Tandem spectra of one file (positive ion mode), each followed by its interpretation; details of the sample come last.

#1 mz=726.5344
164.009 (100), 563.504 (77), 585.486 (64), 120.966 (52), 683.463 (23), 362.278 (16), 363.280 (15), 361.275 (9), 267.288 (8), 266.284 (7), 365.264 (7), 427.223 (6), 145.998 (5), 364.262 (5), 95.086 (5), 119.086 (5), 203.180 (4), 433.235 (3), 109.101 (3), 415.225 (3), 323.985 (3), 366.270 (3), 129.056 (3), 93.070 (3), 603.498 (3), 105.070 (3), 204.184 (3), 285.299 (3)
Ion formula probably C41H75NO7P+. The selected precursor is its M+2 isotope peak. Eluted at 1218 s.

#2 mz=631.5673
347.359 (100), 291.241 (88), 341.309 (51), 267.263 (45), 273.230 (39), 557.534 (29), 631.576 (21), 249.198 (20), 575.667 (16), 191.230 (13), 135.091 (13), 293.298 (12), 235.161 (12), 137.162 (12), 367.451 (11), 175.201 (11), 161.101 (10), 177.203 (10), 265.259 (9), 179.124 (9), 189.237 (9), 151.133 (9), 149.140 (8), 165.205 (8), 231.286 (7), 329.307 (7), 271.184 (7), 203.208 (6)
Ion formula probably C41H75O4+. A better scan would help confirm this. Much of the strong signal is not assigned to this ion. Eluted at 1165 s.

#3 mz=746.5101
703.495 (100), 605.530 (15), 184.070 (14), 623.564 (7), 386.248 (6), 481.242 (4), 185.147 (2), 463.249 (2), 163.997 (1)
Ion formula probably C41H74NNaO7P+. A better scan would help confirm this. Eluted at 1218 s.

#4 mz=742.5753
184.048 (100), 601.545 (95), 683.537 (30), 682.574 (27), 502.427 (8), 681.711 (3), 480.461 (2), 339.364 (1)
Ion formula probably C42H81NO7P+. A better scan would help confirm this. Eluted at 1213 s.

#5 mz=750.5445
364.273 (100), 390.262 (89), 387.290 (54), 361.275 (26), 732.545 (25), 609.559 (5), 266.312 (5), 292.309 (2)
Ion formula probably C43H77NO7P+. A better scan would help confirm this. Eluted at 1221 s.

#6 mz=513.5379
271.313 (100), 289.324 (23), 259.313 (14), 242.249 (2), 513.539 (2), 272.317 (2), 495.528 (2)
Likely inorganic or metal-containing ion. A better scan would help confirm this. (p = 0.78). Eluted at 1188 s.

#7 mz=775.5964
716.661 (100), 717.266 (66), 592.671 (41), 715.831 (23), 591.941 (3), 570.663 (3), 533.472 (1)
Ion formula probably C42H84N2O8P+. A better scan would help confirm this. Much of the strong signal is not assigned to this ion. Eluted at 1173 s.

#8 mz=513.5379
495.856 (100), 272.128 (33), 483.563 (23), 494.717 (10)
Likely inorganic or metal-containing ion. (p = 0.80). Eluted at 1188 s.

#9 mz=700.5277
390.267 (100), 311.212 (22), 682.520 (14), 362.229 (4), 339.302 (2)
Ion formula probably C39H75NO7P+. A better scan would help confirm this. Much of the strong signal is not assigned to this ion. Eluted at 1224 s.

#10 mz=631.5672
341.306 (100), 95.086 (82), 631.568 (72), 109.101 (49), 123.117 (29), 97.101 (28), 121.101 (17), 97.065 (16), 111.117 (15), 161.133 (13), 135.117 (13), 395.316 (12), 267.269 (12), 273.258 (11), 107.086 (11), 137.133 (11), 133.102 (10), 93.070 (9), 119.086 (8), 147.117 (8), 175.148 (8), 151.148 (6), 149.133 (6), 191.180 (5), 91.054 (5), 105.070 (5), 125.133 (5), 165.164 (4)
Likely formula C41H76O5 ([M+H-H2O]+, ion C41H75O4+). Likely class: Glycerolipids. (p = 0.91). Eluted at 1175 s.
Annotated peaks: m/z 631.568 precursor | m/z 395.316 C24H43O4+ | m/z 341.306 C21H41O3+ | m/z 273.258 C20H33+ | m/z 267.269 C18H35O+ | m/z 191.180 C14H23+ | m/z 175.148 C13H19+ | m/z 165.164 C12H21+ | m/z 161.133 C12H17+ | m/z 151.148 C11H19+ | m/z 149.133 C11H17+ | m/z 147.117 C11H15+ | m/z 137.133 C10H17+ | m/z 135.117 C10H15+ | m/z 133.102 C10H13+ | m/z 125.133 C9H17+ | m/z 123.117 C9H15+ | m/z 121.101 C9H13+ | m/z 119.086 C9H11+ | m/z 111.117 C8H15+ | m/z 109.101 C8H13+ | m/z 107.086 C8H11+ | m/z 105.070 C8H9+ | m/z 97.101 C7H13+ | m/z 97.065 C6H9O+ | m/z 95.086 C7H11+ | m/z 93.070 C7H9+ | m/z 91.054 C7H7+

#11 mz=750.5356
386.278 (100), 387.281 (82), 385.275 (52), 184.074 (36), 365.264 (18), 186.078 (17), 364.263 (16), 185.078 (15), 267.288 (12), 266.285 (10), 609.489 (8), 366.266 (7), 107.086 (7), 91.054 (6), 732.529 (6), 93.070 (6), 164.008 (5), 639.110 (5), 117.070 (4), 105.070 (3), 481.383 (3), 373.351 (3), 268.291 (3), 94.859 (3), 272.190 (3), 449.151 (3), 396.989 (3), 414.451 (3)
Small ions: 107.086 C8H11+, 93.070 C7H9+, 91.054 C7H7+. Eluted at 1187 s.

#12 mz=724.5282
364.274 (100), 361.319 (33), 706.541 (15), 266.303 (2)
Likely the lipid PE 36:3 (C41H76NO8P, [M+H-H2O]+). (p = 0.73). Eluted at 1224 s.

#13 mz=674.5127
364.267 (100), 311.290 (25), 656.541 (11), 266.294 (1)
Ion formula probably C37H73NO7P+. A better scan would help confirm this. Eluted at 1216 s.

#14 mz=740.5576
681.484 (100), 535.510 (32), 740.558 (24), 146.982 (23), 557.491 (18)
Tentatively the lipid PC O-32:1 (C40H80NO7P, [M+Na]+). (p = 0.55). Eluted at 1215 s.
Annotated peaks: m/z 740.558 precursor | m/z 681.484 C37H71NaO7P+ | m/z 557.491 C35H66NaO3+ | m/z 535.510 C35H67O3+ | m/z 146.982 C2H5NaO4P+

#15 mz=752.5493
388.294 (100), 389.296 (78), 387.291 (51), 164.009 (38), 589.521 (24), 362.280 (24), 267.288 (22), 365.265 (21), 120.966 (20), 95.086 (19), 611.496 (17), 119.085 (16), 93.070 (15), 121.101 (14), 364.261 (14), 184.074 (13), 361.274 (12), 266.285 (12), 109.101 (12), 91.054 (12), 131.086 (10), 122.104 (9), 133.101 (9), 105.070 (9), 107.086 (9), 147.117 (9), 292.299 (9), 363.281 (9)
Small ions: 147.117 C11H15+, 133.101 C10H13+, 131.086 C10H11+, 121.101 C9H13+, 119.085 C9H11+, 109.101 C8H13+, 107.086 C8H11+, 105.070 C8H9+, 95.086 C7H11+, 93.070 C7H9+, 91.054 C7H7+. Eluted at 1225 s.

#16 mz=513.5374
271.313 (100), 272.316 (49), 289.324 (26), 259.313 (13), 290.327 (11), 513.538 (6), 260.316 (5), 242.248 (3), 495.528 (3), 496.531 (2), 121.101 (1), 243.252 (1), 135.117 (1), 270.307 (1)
Likely inorganic or metal-containing ion. A better scan would help confirm this. (p = 0.78). Eluted at 1196 s.

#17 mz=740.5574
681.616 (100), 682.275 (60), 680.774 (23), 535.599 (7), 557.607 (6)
Ion formula probably C40H80NNaO7P+. A better scan would help confirm this. Much of the strong signal is not assigned to this ion. Eluted at 1195 s.

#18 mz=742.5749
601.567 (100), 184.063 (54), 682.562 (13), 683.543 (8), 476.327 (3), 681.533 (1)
Ion formula probably C42H81NO7P+. Eluted at 1193 s.

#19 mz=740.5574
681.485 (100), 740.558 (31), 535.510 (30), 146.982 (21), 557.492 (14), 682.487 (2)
Tentatively the lipid PC O-32:1 (C40H80NO7P, [M+Na]+). (p = 0.55). Eluted at 1195 s.
Annotated peaks: m/z 740.558 precursor | m/z 681.485 C37H71NaO7P+ | m/z 557.492 C35H66NaO3+ | m/z 535.510 C35H67O3+ | m/z 146.982 C2H5NaO4P+

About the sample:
Source: Homo sapiens
Mass spectrometer: LTQ Orbitrap Velos
Preparation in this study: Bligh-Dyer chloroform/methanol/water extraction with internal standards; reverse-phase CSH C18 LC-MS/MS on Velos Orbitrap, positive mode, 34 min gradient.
Sample: treatment: viral protein NSP4 plasmid; material: cells; time: 48 h; strain: HEK293T
Data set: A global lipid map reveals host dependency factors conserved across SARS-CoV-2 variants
